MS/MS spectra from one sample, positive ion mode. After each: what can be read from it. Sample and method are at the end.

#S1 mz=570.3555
[86.0985, 1.5],[104.1088, 7.1],[125.0010, 1.6],[184.0740, 30.6] C5H15NO4P+,[552.3450, 13.3] C30H51NO6P+ (H2O lost),[568.5491, 1.5],
[570.3560, 100.0] precursor
Identity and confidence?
Likely the lipid LPC 22:5 (C30H52NO7P, [M+H]+). A better scan would help confirm this. (p = 0.84). Observed at 1.6 min.

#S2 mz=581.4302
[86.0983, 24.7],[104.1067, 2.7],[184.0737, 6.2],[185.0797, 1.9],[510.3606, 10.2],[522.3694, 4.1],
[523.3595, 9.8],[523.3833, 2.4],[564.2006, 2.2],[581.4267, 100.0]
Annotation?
Ion formula probably C29H62N2O7P+. A better scan would help confirm this. Observed at 1.6 min.

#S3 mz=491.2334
[117.0099, 5.4],[147.0212, 4.1] C5H8O3P+,[165.0308, 13.6] C5H10O4P+,[183.0425, 24.3],[229.0024, 54.6] C5H11O6P2+,[379.1083, 13.8] C15H25O7P2+,
[435.1710, 100.0] C19H33O7P2+ (C4H8 lost),[491.2331, 18.0] precursor
What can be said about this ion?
Ion formula probably C23H41O7P2+. Class: Benzene and substituted derivatives. (p = 0.59). Observed at 1.8 min.

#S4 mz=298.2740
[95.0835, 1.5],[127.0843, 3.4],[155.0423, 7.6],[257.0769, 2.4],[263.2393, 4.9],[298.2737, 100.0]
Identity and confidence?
Ion formula probably C18H36NO2+. Observed at 1.9 min.

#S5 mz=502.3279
[104.1113, 6.9],[341.1853, 3.6] C16H31NaO4P+,[443.2529, 56.8] C21H41NaO6P+ (C3H9N lost),[459.2529, 10.4],[485.2921, 4.3],[502.3275, 100.0] precursor
Annotation?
Likely the lipid LPC O-16:1 (C24H50NO6P, [M+Na]+). (p = 0.81). Observed at 1.9 min.

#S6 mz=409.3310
[151.0763, 22.6] C9H11O2+,[163.0754, 10.1] C10H11O2+,[165.0904, 23.2] C10H13O2+,[177.0921, 19.4] C11H13O2+,[179.1069, 11.2] C11H15O2+,[265.1824, 10.9],
[279.1976, 10.6],[307.2301, 11.8],[391.3243, 11.2],[409.3316, 100.0] precursor
Best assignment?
Ion formula probably C25H45O4+. A better scan would help confirm this. (p = 0.76). Observed at 2.0 min.

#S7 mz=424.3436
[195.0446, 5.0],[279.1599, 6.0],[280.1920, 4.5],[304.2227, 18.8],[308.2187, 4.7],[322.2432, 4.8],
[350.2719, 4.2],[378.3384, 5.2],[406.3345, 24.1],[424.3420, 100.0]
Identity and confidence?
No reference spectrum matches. No formula scored well. Losses from the precursor: H2O to 406.3345, CH2O2 to 378.3384. Observed at 2.0 min.

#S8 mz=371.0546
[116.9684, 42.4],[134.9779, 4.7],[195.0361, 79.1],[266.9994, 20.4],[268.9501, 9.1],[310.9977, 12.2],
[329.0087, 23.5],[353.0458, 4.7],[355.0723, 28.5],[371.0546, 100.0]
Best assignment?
Reads as metal adduct ion. (p = 0.78). Observed at 2.1 min.

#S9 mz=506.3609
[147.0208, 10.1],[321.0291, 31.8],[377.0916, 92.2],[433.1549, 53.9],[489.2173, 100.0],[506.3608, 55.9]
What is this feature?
Ion formula probably C26H53NO6P+. Much of the strong signal is not assigned to this ion. Observed at 2.1 min.

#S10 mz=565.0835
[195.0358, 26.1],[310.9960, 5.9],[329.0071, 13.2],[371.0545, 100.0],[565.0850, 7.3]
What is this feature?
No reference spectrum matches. Candidate ion formulas, none certain: C16H27N2O16P2+ (94% of fragment height). If right, neutral C16H26N2O16P2, [M+H]+. Observed at 2.1 min.

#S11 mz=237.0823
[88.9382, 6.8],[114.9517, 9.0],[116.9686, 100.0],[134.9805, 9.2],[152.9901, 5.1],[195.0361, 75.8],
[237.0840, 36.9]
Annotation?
Reads as calcium adduct ion (CaC8H21O3S+). (p = 0.93). Observed at 2.1 min.

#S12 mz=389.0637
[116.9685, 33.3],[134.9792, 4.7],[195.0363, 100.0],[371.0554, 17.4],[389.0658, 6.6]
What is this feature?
The ion at 195.0363 would be the monomer if this is a proton-bound dimer. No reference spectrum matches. No formula scored well. Observed at 2.1 min.

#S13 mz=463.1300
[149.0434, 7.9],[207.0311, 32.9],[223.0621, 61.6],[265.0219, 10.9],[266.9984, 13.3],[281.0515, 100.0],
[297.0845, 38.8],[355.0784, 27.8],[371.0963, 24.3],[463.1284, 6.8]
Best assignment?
Reads as siloxane background ion. (p = 0.95). Observed at 2.1 min.

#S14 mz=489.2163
[147.0210, 17.1] C5H8O3P+,[321.0291, 35.2] C11H15O7P2+,[377.0922, 100.0] C15H23O7P2+,[433.1549, 36.4] C19H31O7P2+ (C4H8 lost),[489.2164, 46.0] precursor
Which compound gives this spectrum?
Ion formula probably C23H39O7P2+. Another ion of the same compound would help confirm this. (p = 0.74). Observed at 2.1 min.

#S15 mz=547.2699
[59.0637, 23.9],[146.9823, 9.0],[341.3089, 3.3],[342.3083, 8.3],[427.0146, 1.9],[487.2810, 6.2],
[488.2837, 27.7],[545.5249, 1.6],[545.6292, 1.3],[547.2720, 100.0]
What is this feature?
Ion formula probably C25H45N2O7P2+. Another ion of the same compound would help confirm this. Observed at 2.1 min.

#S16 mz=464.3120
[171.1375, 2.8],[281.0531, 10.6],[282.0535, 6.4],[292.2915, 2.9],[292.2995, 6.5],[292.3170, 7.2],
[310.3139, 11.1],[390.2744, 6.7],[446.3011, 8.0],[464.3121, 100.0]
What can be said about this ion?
The ion is C23H47NO6P+. A better scan would help confirm this. Observed at 2.2 min.

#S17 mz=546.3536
[146.9818, 12.4] C2H5NaO4P+,[341.3063, 17.0] C21H41O3+,[487.2809, 41.6] C23H45NaO7P+ (C3H9N lost),[546.3544, 100.0] precursor
Which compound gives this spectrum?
Likely the lipid LPC 18:0 (C26H54NO7P, [M+Na]+). (p = 0.74). Observed at 2.2 min.

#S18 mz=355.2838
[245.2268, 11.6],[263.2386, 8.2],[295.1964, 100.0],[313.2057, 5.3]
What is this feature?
The ion is C21H39O4+. A better scan would help confirm this. Much of the strong signal is not assigned to this ion. Observed at 2.2 min.

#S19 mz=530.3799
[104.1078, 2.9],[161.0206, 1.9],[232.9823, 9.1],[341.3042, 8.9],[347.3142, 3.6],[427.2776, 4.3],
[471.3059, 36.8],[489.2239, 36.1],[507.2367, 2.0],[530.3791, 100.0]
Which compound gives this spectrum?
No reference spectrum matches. No formula scored well. Losses from the precursor: C3H9N to 471.3059. By mass alone: 104.1078 C5H14NO+. Observed at 2.3 min.

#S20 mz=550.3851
[184.0740, 64.0] C5H15NO4P+,[491.2898, 4.1],[532.3794, 11.8] C28H55NO6P+ (H2O lost),[550.3871, 100.0] precursor
What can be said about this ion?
Tentatively the lipid LPC 20:1 (C28H56NO7P, [M+H]+). (p = 0.55). Observed at 2.4 min.

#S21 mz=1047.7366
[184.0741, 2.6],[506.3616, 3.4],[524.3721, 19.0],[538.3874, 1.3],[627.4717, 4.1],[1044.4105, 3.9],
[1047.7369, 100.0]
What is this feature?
The ion is C52H109N2O14P2+. Observed at 2.4 min.

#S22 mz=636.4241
[59.0636, 2.7],[104.1086, 3.1],[184.0733, 35.1] C5H15NO4P+,[459.2203, 2.9],[546.3340, 4.7] C28H51O8P+•,[576.2352, 2.4],
[576.4824, 2.4],[618.0036, 2.7],[619.3633, 6.6],[636.4221, 100.0] precursor
Which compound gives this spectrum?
Ion C32H63NO9P+, likely [M+H]+ of C32H62NO9P; structure open. Class: Glycerophospholipids. (p = 0.75). Observed at 2.5 min.

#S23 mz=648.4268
[184.0732, 23.3] C5H15NO4P+,[219.1744, 7.1] C15H23O+,[532.3014, 1.5] C26H47NO8P+,[588.3274, 2.5],[619.1573, 3.3],[619.1863, 1.0],
[648.4248, 100.0] precursor
Which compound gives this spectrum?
Ion formula probably C33H63NO9P+. A better scan would help confirm this. (p = 0.60). Observed at 2.5 min.

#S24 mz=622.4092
[104.1077, 9.0] C5H14NO+,[184.0726, 33.8] C5H15NO4P+,[323.2311, 3.9],[341.3033, 4.0],[447.2205, 6.0],[459.2286, 4.0],
[503.2433, 5.5],[506.2888, 18.2] C24H45NO8P+,[562.3212, 21.4],[622.4078, 100.0] precursor
Which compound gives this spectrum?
Ion formula probably C31H61NO9P+. (p = 0.64). Observed at 2.6 min.

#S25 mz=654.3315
[525.1815, 12.5] C25H35O8P2+,[581.2448, 42.8] C29H43O8P2+ (C4H11N lost),[637.3073, 100.0] C33H51O8P2+ (NH3 lost),[654.3336, 15.5] precursor
Best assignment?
Tentatively CC(C)(C)c1ccc(OP2(=O)OCC3(CO2)COP(=O)(Oc2ccc(C(C)(C)C)cc2C(C)(C)C)OC3)c(C(C)(C)C)c1 (C33H50O8P2, [M+NH4]+). (p = 0.63). Observed at 2.6 min.
Structure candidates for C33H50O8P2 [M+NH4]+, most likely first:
  CC(C)(C)c1ccc(OP2(=O)OCC3(CO2)COP(=O)(Oc2ccc(C(C)(C)C)cc2C(C)(C)C)OC3)c(C(C)(C)C)c1: 0.63
  other: 0.37

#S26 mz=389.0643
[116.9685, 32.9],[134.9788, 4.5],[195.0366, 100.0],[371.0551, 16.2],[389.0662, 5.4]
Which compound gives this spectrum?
The ion at 195.0366 would be the monomer if this is a proton-bound dimer. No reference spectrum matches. No formula scored well. Losses from the precursor: H2O to 371.0551. Observed at 2.6 min.

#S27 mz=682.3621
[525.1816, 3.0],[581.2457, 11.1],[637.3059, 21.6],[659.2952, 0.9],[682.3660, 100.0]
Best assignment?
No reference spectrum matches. Candidate ion formulas, none certain: C31H56NO15+ (87% of fragment height). Losses from the precursor: C2H7N to 637.3059. Observed at 2.6 min.

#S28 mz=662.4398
[184.0736, 24.5] C5H15NO4P+,[517.1802, 1.6],[559.2224, 1.3],[581.2425, 1.9],[637.3148, 1.8],[659.2856, 5.1],
[662.4412, 100.0] precursor
Best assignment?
Likely the lipid PS O-28:2 (C34H64NO9P, [M+H]+). A better scan would help confirm this. (p = 0.73). Observed at 2.6 min.

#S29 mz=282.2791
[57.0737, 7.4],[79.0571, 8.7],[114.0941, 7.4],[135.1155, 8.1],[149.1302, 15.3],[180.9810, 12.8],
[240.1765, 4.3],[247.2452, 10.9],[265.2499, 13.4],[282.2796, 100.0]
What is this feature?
The ion is C18H36NO+. Observed at 2.7 min.

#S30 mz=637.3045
[337.0254, 5.2],[393.0869, 5.1] C15H23O8P2+,[469.1198, 3.4] C21H27O8P2+,[525.1809, 16.9] C25H35O8P2+,[581.2448, 55.6] C29H43O8P2+ (C4H8 lost),[637.3072, 100.0] precursor
What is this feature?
Ion formula probably C33H51O8P2+. Another ion of the same compound would help confirm this. (p = 0.76). Observed at 2.7 min.

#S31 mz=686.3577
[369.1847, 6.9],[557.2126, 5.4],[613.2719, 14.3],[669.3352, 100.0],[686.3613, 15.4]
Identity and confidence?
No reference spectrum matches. Candidate ion formulas, none certain: C43H48N3O5+ (77% of fragment height). Observed at 2.7 min.

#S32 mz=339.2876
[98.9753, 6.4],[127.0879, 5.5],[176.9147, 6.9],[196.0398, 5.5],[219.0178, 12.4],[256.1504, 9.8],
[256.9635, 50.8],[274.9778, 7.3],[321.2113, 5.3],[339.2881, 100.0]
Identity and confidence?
Ion formula probably C21H39O3+. A better scan would help confirm this. Observed at 2.8 min.

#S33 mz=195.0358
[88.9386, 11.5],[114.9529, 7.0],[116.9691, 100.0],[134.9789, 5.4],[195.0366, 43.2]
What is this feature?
Reads as inorganic or metal-containing ion. (p = 0.80). Observed at 2.8 min.

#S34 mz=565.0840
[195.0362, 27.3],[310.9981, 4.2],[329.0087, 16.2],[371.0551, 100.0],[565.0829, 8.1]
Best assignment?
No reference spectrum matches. Candidate ion formulas, none certain: C16H27N2O16P2+ (94% of fragment height). If right, neutral C16H26N2O16P2, [M+H]+. Assuming C16H27N2O16P2+: fragment formulas: 371.0551 C14H17N2O6P2+, 329.0087 C7H9N2O13+. Observed at 2.8 min.

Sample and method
Source: Rattus norvegicus
Material: plasma
Method: QTOF positive mode
Project: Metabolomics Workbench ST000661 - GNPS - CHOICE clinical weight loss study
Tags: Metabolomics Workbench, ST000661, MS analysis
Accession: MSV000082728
